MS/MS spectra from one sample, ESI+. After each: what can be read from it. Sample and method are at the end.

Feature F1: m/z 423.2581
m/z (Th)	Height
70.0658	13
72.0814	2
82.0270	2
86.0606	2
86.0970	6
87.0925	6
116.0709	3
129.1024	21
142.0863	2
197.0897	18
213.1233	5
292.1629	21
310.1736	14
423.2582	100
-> By mass alone: 142.0863 C7H12NO2+, 129.1024 C6H13N2O+, 116.0709 C5H10NO2+, 86.0970 C5H12N+, 86.0606 C4H8NO+. Often a marker: 86.0970 (leucine or isoleucine immonium); isomers are possible. No formula scored well. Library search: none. Observed at 2.0 min.

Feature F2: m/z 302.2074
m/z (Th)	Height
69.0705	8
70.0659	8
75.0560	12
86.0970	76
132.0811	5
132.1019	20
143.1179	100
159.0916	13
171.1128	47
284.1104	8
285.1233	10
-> By mass alone: 171.1128 C8H15N2O2+, 143.1179 C7H15N2O+, 132.1019 C6H14NO2+, 86.0970 C5H12N+. Often a marker: 86.0970 (leucine or isoleucine immonium); isomers are possible. No formula scored well. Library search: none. Observed at 2.0 min.

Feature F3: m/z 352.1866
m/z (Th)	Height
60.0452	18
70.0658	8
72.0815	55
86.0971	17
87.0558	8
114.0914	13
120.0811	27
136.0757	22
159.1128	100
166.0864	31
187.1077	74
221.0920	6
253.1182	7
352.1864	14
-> By mass alone: 159.1128 C7H15N2O2+, 136.0757 C8H10NO+, 120.0811 C8H10N+, 114.0914 C6H12NO+, 87.0558 C3H7N2O+. Often a marker: 136.0757 (tyrosine immonium), 120.0811 (phenylalanine immonium); isomers are possible. No formula scored well. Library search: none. Observed at 2.0 min.

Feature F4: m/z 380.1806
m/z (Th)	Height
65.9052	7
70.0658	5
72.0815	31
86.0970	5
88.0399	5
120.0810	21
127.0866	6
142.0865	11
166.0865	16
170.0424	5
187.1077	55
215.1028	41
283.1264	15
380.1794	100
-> By mass alone: 166.0865 C9H12NO2+, 142.0865 C7H12NO2+, 127.0866 C6H11N2O+, 120.0810 C8H10N+, 88.0399 C3H6NO2+, 86.0970 C5H12N+. Often a marker: 120.0810 (phenylalanine immonium); isomers are possible. No formula scored well. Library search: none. Observed at 2.0 min.

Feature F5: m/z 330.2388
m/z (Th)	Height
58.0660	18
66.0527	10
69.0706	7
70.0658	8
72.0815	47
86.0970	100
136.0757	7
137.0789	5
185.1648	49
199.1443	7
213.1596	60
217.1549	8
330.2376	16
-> By mass alone: 136.0757 C8H10NO+, 86.0970 C5H12N+. Often a marker: 86.0970 (leucine or isoleucine immonium); isomers are possible. No formula scored well. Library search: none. Observed at 2.0 min.

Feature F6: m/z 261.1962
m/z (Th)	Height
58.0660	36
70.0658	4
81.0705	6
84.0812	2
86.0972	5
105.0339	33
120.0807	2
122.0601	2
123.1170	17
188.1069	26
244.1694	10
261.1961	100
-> By mass alone: 123.1170 C9H15+, 122.0601 C7H8NO+, 120.0807 C8H10N+, 84.0812 C5H10N+, 81.0705 C6H9+. No formula scored well. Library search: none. Observed at 2.0 min.

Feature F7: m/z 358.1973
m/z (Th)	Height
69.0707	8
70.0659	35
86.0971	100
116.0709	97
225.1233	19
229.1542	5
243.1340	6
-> By mass alone: 116.0709 C5H10NO2+, 86.0971 C5H12N+. Often a marker: 86.0971 (leucine or isoleucine immonium); isomers are possible. No formula scored well. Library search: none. Observed at 2.0 min.

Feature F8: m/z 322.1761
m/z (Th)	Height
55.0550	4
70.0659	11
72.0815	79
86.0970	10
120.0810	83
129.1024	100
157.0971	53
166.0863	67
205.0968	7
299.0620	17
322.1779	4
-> By mass alone: 157.0971 C7H13N2O2+, 129.1024 C6H13N2O+, 120.0810 C8H10N+, 86.0970 C5H12N+. Often a marker: 120.0810 (phenylalanine immonium); isomers are possible. No formula scored well. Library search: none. Observed at 2.0 min.

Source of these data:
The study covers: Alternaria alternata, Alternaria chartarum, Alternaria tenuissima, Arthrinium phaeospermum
Acquired on: Q Exactive Plus
Preparation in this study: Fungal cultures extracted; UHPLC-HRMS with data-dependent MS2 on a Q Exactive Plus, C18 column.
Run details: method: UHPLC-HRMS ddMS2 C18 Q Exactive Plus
Study: environmental fungi dataset 01
